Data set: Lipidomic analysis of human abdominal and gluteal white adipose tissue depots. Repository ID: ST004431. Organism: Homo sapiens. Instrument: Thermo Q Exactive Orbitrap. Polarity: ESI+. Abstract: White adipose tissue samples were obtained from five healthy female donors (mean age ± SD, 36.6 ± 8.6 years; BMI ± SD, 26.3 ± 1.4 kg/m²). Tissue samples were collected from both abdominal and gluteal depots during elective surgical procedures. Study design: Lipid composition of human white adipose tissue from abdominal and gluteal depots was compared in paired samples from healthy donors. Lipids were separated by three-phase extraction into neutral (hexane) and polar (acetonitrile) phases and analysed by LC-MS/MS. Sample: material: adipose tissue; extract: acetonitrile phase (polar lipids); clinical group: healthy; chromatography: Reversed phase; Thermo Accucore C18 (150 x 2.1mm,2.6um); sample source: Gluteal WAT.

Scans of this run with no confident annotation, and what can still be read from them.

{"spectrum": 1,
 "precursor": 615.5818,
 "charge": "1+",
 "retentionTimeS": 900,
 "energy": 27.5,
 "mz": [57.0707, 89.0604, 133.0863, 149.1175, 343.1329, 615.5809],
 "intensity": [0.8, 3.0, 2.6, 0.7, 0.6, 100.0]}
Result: Likely CCCCCCCCCCCCCCCCCC(=O)NCCNC(=O)CCCCCCCCCCCCCCCCC or a close isomer (C38H76N2O2, [M+Na]+). Another ion of the same compound would help confirm this.

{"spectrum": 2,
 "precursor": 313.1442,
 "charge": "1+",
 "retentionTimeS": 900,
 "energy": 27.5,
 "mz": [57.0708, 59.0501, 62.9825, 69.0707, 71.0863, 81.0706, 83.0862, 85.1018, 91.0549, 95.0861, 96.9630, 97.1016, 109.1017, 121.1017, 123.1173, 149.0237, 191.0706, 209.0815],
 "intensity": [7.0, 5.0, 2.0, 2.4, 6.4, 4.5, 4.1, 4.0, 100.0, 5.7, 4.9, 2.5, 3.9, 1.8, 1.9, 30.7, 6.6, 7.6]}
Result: Likely Benzyl butyl phthalate, CCCCOC(=O)c1ccccc1C(=O)OCc1ccccc1 or a close isomer (C19H20O4, [M+H]+). The spectrum may be mixed.
Chance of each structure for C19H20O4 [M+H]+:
- Benzyl butyl phthalate, CCCCOC(=O)c1ccccc1C(=O)OCc1ccccc1 0.90
- other 0.10

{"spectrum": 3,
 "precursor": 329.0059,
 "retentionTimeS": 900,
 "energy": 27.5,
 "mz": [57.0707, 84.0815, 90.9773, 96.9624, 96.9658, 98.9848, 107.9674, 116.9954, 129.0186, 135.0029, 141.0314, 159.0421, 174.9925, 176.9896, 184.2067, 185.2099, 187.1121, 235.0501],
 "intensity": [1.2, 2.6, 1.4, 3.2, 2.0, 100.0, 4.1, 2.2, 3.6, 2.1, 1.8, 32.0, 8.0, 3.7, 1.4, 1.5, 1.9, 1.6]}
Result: Tentative composition C9H19Cl3O4P+. The selected precursor is its M+2 isotope peak.
